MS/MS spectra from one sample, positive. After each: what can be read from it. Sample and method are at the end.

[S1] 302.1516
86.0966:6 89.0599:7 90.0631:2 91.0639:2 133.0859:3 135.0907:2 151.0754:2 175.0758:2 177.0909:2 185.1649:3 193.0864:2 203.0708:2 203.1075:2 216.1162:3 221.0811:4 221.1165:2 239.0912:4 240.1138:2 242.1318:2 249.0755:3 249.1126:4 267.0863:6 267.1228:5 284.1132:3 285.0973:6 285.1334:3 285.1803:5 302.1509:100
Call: Probably not a sample metabolite as such: calcium adduct ion, CaC12H26N2O4+. Retention time: 160 s.

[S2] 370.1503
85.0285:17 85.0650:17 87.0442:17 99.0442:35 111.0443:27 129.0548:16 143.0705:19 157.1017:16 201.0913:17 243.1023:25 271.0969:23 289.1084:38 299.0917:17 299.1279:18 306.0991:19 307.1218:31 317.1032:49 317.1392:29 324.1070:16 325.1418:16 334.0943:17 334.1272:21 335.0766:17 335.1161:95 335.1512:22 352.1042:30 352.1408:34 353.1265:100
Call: Ion formula C17H24NO8+; adduct and structure open. Retention time: 160 s.

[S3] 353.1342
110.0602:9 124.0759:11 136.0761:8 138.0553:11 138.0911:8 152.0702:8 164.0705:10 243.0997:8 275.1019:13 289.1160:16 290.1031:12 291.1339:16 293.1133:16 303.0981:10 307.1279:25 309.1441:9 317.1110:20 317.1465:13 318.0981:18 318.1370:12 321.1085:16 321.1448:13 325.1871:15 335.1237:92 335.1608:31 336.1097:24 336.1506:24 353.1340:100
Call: Best ion formula, uncertain: C16H21N2O7+. Retention time: 160 s.
Peak formulas, by exact mass: 110.0602 C6H8NO+ | 124.0759 C7H10NO+ | 136.0761 C8H10NO+ | 138.0553 C7H8NO2+ | 138.0911 C8H12NO+ | 152.0702 C8H10NO2+ | 164.0705 C9H10NO2+ loss of C7H11NO5 | 275.1019 C14H15N2O4+ loss of C2H6O3 | 289.1160 C12H19NO7+• | 290.1031 C15H16NO5+ loss of CH5NO2 | 291.1339 C15H19N2O4+ loss of CH2O3 | 293.1133 C14H17N2O5+ loss of C2H4O2 | 303.0981 C15H15N2O5+ loss of CH6O2 | 309.1441 C15H21N2O5+ loss of CO2 | 318.0981 C16H16NO6+ loss of H2O + NH3 | 321.1085 C15H17N2O6+ loss of CH4O | 335.1237 C16H19N2O6+ loss of H2O | 353.1340 C16H21N2O7+ (precursor)

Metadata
Source given for the study: Ocean Environmental Samples
Mass spectrometer: Q Exactive
Sample metadata: method: Q Exactive LC-MS
Study: 220420 PlumesBlooms EnvMetabOrbi
